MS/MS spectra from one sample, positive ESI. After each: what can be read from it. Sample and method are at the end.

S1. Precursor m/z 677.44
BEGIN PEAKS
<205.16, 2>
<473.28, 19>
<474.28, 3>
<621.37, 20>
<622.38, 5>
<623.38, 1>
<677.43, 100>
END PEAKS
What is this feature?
Best ion formula, uncertain: C42H62O5P+. This scan alone may not settle the call. RT 8.7 min.
Chance of each structure for C42H61O5P [M+H]+: Cc1cc(CCCOP2(=O)Oc3c(cc(C(C)(C)C)cc3C(C)(C)C)-c3cc(C(C)(C)C)cc(C(C)(C)C)c3O2)cc(C(C)(C)C)c1O: 0.12 | other: 0.88

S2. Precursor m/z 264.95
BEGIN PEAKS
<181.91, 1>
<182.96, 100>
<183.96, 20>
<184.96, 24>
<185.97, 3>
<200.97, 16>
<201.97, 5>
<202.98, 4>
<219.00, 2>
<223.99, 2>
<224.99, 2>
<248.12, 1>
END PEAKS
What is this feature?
Likely inorganic or metal-containing ion. RT 0.6 min.

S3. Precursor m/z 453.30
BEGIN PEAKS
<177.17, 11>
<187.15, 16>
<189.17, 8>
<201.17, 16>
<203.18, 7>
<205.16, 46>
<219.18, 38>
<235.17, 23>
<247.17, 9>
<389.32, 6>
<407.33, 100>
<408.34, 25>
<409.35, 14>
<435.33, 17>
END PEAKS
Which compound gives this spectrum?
Best ion formula, uncertain: C29H41O4+. This scan alone may not settle the call. RT 5.9 min.

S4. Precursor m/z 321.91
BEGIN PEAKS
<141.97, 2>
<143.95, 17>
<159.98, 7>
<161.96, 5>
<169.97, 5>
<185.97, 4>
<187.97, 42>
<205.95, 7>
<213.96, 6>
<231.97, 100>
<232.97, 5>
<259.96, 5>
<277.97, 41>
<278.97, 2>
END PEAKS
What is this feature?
Likely inorganic or metal-containing ion. RT 1.6 min.

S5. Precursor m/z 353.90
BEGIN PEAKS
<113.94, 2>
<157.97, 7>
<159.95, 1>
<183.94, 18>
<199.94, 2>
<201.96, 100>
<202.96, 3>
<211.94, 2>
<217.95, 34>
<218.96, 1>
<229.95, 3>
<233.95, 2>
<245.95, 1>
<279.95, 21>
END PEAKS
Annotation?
Likely inorganic or metal-containing ion. RT 2.6 min.

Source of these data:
Sample origin: Syzygium malaccense
Mass spectrometer: Xevo G2-S QTof
Study design: Water decoctions of plant biowaste (fruit peels, bark, leaves) were profiled by untargeted LC-MS/MS to find dye compounds. The design compares chemical profiles between plant species.
Run details: latitude and longitude as deposited: 32.88 N, 117.23 W; extract: hot water (100 °C, 30 min); material: fruit peel water extract
Project: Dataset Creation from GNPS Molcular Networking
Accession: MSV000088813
